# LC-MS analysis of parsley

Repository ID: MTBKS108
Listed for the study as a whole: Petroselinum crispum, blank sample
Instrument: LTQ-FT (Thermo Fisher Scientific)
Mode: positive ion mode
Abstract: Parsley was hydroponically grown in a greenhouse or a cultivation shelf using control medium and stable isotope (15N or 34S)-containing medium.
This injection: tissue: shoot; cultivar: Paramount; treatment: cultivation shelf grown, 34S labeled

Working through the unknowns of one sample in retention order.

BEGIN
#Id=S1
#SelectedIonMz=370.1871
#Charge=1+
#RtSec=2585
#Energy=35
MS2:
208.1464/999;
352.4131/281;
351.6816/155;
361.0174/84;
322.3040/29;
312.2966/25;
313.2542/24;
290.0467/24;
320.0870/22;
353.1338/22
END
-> No confident formula. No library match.

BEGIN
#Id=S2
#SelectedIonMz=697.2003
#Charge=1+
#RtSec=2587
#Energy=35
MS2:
565.1021/999 C21H25O18+ (loss of C10H12);
271.1517/742;
433.1638/326 C26H25O6+;
403.1971/130 C19H31O9+;
678.2806/110;
679.3635/43;
367.2438/21;
535.2539/20
END
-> Best ion formula, uncertain: C31H37O18+. A better scan would help confirm this. Estimated probability 0.73.

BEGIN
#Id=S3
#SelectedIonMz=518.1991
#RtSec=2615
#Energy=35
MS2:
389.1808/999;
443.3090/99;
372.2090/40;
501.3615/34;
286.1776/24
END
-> Tentative formulas, best first: C18H36N3O12S+ (61% of fragment height). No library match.

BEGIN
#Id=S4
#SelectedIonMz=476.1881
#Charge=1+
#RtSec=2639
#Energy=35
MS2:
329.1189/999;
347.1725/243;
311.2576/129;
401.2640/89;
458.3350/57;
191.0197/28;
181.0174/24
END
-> Tentative formulas, best first: C20H34N3O6S2+ (70% of fragment height). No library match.

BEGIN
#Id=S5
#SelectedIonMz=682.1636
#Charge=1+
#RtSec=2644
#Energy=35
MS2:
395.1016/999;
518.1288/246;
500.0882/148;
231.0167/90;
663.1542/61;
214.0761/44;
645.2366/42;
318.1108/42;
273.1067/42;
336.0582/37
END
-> Tentative formulas, best first: C33H29N3NaO12+ (80% of fragment height). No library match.

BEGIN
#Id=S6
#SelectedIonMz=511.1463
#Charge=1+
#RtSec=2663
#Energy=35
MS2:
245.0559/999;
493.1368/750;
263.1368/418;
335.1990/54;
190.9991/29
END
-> Losses from the precursor: H2O to 493.1368. Tentative formulas, best first: C25H27N4O4S2+ (94% of fragment height). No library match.

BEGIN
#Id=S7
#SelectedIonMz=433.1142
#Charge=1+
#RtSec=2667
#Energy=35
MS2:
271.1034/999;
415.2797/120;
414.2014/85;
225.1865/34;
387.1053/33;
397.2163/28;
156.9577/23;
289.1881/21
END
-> Tentative formulas, best first: C21H21O10+ (31% of fragment height). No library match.

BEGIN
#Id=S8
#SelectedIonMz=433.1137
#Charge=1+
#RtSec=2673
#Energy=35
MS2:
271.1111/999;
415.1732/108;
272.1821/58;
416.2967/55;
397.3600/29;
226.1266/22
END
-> No confident formula. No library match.

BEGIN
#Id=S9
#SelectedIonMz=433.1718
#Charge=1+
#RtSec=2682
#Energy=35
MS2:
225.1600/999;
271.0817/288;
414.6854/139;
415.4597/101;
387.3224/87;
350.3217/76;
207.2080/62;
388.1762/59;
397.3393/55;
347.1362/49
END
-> Tentative formulas, best first: C20H25N4O7+ (38% of fragment height). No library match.

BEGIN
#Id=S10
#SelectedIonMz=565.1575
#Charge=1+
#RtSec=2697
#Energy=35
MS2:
433.1127/999 C21H21O10+ (loss of C5H8O4);
271.1108/342 C20H15O+;
317.1137/162;
403.3212/53;
479.2059/48
END
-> Best ion formula, uncertain: C26H29O14+. A better scan would help confirm this. Estimated probability 0.81.

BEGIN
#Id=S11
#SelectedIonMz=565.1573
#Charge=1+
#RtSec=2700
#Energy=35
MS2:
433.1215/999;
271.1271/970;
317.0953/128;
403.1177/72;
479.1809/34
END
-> Best ion formula, uncertain: C26H29O14+. A better scan would help confirm this. Much of the strong signal is not assigned to this ion.

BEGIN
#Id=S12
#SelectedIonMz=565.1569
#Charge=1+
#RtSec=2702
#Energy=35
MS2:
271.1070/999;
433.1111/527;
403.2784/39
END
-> Best ion formula, uncertain: C26H29O14+. A better scan would help confirm this. Much of the strong signal is not assigned to this ion.

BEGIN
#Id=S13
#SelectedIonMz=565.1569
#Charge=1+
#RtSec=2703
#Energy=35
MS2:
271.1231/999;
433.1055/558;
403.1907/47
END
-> Best ion formula, uncertain: C26H29O14+. A better scan would help confirm this. Much of the strong signal is not assigned to this ion.

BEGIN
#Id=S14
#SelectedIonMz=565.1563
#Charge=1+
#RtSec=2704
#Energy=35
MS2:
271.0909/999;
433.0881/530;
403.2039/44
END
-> Best ion formula, uncertain: C26H29O14+. A better scan would help confirm this. Much of the strong signal is not assigned to this ion.

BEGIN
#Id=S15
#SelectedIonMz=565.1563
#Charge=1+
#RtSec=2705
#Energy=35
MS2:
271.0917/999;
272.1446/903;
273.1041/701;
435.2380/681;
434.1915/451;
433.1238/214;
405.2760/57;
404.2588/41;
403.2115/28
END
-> Best ion formula, uncertain: C26H29O14+. A better scan would help confirm this. Much of the strong signal is not assigned to this ion.

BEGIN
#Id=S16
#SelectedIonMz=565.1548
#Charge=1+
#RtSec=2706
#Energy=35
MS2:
271.1166/999 C13H19O6+;
433.1019/531;
403.1780/45
END
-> Best ion formula, uncertain: C26H29O14+. A better scan would help confirm this. Estimated probability 0.82.

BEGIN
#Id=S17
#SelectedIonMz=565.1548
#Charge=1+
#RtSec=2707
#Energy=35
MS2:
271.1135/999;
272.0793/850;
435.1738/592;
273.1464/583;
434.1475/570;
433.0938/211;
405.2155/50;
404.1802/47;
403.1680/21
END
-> Best ion formula, uncertain: C26H29O14+. A better scan would help confirm this. Much of the strong signal is not assigned to this ion.

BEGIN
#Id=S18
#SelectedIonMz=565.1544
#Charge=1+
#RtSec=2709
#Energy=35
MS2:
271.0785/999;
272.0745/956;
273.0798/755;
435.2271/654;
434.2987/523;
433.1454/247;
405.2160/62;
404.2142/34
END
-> Ion formula C26H29O14+; adduct and structure open. A better scan would help confirm this. Much of the strong signal is not assigned to this ion.

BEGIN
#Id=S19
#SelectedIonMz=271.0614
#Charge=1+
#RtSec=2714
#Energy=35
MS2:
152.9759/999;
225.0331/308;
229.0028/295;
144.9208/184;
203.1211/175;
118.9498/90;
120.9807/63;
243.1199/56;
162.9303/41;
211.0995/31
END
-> Best ion formula, uncertain: C15H11O5+. May be an in-source fragment.

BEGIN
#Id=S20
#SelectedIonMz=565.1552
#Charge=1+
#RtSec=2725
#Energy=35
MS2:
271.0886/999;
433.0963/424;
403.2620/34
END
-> Best ion formula, uncertain: C26H29O14+. A better scan would help confirm this. Much of the strong signal is not assigned to this ion.

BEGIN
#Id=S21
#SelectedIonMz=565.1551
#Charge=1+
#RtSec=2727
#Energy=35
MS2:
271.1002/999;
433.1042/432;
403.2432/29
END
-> Best ion formula, uncertain: C26H29O14+. A better scan would help confirm this.

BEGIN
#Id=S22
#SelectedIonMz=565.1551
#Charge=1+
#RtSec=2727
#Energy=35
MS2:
271.0960/999 C16H15O4+;
433.0934/532 C24H17O8+ (loss of C2H12O6);
403.1768/43 C22H27O7+ (loss of C4H2O7)
END
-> Best ion formula, uncertain: C26H29O14+. Estimated probability 0.81.

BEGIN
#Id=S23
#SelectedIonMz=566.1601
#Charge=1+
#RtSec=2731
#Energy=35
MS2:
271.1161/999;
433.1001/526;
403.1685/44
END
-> Best ion formula, uncertain: C26H29O14+. What was isolated is the M+1 isotope of that ion.

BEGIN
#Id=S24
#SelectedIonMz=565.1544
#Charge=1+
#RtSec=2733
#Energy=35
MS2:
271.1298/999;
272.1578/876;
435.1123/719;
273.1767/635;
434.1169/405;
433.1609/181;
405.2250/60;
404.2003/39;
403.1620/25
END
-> Ion formula C26H29O14+; adduct and structure open. A better scan would help confirm this.

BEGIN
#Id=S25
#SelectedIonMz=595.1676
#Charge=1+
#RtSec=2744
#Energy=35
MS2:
301.1220/999 C21H17O2+;
463.1025/417 C25H19O9+ (loss of C2H12O6);
433.1915/33;
286.1527/20
END
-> Ion formula C27H31O15+; adduct and structure open. A better scan would help confirm this. Estimated probability 0.92.

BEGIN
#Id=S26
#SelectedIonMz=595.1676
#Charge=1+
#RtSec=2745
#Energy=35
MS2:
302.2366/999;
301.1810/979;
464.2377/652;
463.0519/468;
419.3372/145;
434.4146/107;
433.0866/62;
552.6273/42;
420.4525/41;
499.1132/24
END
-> Ion formula C27H31O15+; adduct and structure open. A better scan would help confirm this. Much of the strong signal is not assigned to this ion.

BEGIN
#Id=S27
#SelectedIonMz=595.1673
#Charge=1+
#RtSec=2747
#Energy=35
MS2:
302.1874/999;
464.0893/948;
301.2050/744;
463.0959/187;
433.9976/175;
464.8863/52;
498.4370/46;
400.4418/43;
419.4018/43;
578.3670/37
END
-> Ion formula C27H31O15+; adduct and structure open. A better scan would help confirm this. Much of the strong signal is not assigned to this ion.

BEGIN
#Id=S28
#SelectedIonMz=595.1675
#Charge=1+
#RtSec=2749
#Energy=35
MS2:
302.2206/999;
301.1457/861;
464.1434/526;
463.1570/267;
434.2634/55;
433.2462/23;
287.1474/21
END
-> Ion formula C27H31O15+; adduct and structure open. A better scan would help confirm this.

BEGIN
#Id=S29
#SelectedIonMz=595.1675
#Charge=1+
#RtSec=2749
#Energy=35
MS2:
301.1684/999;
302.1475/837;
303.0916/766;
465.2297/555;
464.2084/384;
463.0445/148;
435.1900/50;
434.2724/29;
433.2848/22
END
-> Ion formula C27H31O15+; adduct and structure open. A better scan would help confirm this. Much of the strong signal is not assigned to this ion.

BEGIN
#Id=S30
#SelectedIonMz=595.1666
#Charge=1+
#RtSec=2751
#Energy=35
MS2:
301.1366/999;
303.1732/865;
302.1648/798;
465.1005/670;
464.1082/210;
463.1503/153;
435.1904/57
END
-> Ion formula C27H31O15+; adduct and structure open. A better scan would help confirm this.

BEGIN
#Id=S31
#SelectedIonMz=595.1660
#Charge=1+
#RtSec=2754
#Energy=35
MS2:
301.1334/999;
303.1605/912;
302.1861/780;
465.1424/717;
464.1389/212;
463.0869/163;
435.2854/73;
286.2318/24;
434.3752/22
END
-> Ion formula C27H31O15+; adduct and structure open. A better scan would help confirm this.

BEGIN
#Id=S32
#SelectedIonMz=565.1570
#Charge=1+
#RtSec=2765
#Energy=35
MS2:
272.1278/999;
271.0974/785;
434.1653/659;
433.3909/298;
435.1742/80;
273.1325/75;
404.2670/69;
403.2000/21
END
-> Best ion formula, uncertain: C26H29O14+. A better scan would help confirm this.

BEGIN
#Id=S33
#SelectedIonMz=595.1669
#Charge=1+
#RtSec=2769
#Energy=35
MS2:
301.1659/999 C15H25O6+;
463.1094/364 C18H23O14+ (loss of C9H8O);
433.2803/27;
286.1413/22
END
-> Ion formula C27H31O15+; adduct and structure open. A better scan would help confirm this. Estimated probability 0.95.

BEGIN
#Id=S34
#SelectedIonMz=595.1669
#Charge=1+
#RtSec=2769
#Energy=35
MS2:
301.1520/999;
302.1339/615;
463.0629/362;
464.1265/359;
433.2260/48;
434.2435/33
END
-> Ion formula C27H31O15+; adduct and structure open. A better scan would help confirm this.
